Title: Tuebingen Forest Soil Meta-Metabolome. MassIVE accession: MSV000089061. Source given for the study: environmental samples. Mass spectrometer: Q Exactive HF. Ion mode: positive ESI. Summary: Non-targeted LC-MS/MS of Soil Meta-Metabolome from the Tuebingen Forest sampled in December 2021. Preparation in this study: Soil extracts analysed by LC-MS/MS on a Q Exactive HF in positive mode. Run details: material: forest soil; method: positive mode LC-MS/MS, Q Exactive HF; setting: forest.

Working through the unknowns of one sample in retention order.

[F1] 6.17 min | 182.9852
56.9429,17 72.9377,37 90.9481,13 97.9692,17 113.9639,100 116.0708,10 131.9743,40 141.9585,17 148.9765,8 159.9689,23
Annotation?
Likely inorganic or metal-containing ion. Confidence 0.80.

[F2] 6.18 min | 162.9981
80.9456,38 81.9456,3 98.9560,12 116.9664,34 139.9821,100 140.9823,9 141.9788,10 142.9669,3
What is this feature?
Likely inorganic or metal-containing ion. Confidence 0.80.

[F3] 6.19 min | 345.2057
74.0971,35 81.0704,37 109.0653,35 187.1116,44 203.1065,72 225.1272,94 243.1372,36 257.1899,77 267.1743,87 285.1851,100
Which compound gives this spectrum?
Mass differences fit C2H4O2 to 285.1851. Ion C21H29O4+, likely [M+H]+ of C21H28O4; structure open. Confidence 0.85.

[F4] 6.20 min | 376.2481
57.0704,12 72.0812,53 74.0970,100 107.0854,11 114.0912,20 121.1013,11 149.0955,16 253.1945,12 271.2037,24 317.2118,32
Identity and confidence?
Ion formula probably C22H34NO4+. Confidence 0.81.

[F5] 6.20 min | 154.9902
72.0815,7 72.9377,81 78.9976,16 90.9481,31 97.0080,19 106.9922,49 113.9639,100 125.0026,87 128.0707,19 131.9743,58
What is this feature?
Probably not a sample metabolite as such: iron adduct ion, FeC4H7N2O+. Confidence 0.90.

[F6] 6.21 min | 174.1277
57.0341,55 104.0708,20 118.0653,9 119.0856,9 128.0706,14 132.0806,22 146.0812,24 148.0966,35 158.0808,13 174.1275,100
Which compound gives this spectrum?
Mass differences fit C3H6 to 132.0806, C4H8 to 118.0653. Ion formula probably C12H16N+. Much of the strong signal is not assigned to this ion.

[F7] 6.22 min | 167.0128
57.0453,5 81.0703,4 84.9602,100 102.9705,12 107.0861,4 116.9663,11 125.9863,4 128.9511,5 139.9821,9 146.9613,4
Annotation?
Likely inorganic or metal-containing ion. Confidence 0.80.

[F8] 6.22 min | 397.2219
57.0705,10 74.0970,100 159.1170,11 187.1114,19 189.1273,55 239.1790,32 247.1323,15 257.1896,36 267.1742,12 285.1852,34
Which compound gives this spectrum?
Ion formula C21H33O7+; adduct and structure open. Another ion of the same compound would help confirm this. Confidence 0.93.

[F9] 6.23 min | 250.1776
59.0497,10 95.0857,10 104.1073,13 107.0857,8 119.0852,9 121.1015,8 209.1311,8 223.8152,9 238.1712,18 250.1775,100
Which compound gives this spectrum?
Ion formula C13H25NNaO2+; adduct and structure open. Another ion of the same compound would help confirm this. Confidence 0.98.

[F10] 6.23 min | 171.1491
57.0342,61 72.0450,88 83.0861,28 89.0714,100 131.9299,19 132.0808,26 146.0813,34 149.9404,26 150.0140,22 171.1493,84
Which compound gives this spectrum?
Ion C9H19N2O+, likely [M+H]+ of C9H18N2O; structure open. Confidence 0.81.

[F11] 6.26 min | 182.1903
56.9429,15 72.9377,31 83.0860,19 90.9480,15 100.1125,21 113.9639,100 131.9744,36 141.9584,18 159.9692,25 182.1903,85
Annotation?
Ion formula probably C12H24N+. Much of the strong signal is not assigned to this ion.

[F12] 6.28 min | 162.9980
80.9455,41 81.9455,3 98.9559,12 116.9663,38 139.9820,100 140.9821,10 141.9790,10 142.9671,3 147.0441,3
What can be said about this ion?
Likely inorganic or metal-containing ion. Confidence 0.80.

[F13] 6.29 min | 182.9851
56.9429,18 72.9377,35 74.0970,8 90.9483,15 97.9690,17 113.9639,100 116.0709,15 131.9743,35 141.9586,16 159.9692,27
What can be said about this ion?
Likely inorganic or metal-containing ion. Confidence 0.80.

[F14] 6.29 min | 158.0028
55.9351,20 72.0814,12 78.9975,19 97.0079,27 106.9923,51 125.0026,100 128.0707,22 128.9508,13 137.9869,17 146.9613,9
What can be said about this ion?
Formula: undetermined. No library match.

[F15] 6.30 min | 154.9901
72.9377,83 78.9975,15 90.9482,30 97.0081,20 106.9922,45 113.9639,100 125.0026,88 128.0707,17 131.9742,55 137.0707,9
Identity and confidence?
Probably not a sample metabolite as such: iron adduct ion, FeC4H7N2O+. Confidence 0.90.

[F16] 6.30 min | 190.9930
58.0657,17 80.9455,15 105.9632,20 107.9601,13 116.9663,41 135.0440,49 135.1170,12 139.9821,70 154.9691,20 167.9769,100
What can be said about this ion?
Likely inorganic or metal-containing ion. Confidence 0.80.

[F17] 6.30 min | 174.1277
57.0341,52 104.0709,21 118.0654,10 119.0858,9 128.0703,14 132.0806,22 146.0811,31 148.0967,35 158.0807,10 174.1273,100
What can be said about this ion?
Mass differences fit C3H6 to 132.0806, C4H8 to 118.0654. Ion formula probably C12H16N+.

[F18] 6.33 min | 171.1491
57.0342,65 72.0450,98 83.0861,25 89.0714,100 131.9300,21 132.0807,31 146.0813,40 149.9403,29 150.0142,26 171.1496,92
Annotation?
Fragments: 89.0714 C3H9N2O+, 72.0450 C3H6NO+. Ion C9H19N2O+, likely [M+H]+ of C9H18N2O; structure open. Confidence 0.81.

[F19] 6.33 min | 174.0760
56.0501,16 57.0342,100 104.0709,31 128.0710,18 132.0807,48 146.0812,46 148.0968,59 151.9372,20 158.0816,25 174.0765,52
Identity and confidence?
Mass differences fit CO to 146.0812, CH2O2 to 128.0710. Ion formula C7H12NO4+; adduct and structure open.

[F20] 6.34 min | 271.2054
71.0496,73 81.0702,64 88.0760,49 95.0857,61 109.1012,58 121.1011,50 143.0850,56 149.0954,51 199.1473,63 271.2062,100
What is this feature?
By mass alone: 109.1012 C8H13+, 95.0857 C7H11+, 81.0702 C6H9+, 71.0496 C4H7O+. Formula: undetermined. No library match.

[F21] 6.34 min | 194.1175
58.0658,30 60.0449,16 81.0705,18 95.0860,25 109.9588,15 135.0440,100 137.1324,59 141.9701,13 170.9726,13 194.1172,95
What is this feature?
Mass differences fit C3H9N to 135.0440. Ion C11H16NO2+, likely [M+H]+ of C11H15NO2; structure open. Confidence 0.79.

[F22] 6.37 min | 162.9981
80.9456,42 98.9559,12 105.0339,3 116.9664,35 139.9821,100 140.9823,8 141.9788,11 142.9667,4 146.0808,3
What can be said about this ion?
Likely inorganic or metal-containing ion. Confidence 0.80.

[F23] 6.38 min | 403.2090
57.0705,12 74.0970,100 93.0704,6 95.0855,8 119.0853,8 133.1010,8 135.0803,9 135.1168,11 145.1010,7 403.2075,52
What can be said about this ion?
Ion C21H32NaO6+, likely [M+Na]+ of C21H32O6; structure open. Much of the strong signal is not assigned to this ion.

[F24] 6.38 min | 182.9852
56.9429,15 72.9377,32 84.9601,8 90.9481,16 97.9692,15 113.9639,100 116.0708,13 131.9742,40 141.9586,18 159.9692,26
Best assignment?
Likely inorganic or metal-containing ion. Confidence 0.80.

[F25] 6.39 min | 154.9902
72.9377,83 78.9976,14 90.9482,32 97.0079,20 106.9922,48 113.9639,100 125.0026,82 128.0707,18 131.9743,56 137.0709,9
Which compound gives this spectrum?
Probably not a sample metabolite as such: iron adduct ion, FeC4H7N2O+. Confidence 0.90.

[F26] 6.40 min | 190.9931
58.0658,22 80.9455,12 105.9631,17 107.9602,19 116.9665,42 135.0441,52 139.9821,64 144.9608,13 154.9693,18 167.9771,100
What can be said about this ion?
Likely inorganic or metal-containing ion. Confidence 0.80.

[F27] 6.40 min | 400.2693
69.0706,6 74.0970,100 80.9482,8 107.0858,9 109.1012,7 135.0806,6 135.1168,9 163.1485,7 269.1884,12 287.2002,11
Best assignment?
Ion formula probably C21H38NO6+. Confidence 0.70.

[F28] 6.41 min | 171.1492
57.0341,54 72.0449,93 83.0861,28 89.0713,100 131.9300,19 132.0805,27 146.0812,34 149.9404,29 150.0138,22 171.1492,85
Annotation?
Ion C9H19N2O+, likely [M+H]+ of C9H18N2O; structure open. Confidence 0.71.

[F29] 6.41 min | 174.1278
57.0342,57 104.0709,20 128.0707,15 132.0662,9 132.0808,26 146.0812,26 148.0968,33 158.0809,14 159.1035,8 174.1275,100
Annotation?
Mass differences fit C3H6 to 132.0808. Ion formula probably C12H16N+. Much of the strong signal is not assigned to this ion.

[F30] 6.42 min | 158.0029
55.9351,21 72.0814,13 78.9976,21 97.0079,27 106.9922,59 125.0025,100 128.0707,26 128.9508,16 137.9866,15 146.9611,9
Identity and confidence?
Formula: undetermined. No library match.

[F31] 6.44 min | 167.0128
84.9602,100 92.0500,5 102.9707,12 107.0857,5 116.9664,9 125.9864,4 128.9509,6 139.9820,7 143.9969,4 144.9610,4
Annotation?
Likely inorganic or metal-containing ion. Confidence 0.80.

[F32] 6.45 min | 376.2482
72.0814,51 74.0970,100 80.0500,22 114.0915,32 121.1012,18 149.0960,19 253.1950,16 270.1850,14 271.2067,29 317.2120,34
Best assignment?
Ion formula probably C22H34NO4+. Confidence 0.81.

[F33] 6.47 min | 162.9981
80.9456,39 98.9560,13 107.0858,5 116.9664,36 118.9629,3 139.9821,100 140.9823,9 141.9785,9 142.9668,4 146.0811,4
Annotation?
Likely inorganic or metal-containing ion. Confidence 0.80.

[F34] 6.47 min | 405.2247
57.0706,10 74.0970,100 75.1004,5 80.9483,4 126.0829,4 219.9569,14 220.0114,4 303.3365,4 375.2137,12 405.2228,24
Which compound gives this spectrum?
Mass differences fit CH2O to 375.2137. Ion formula C21H34NaO6+; adduct and structure open. This scan alone may not settle the call. Much of the strong signal is not assigned to this ion.
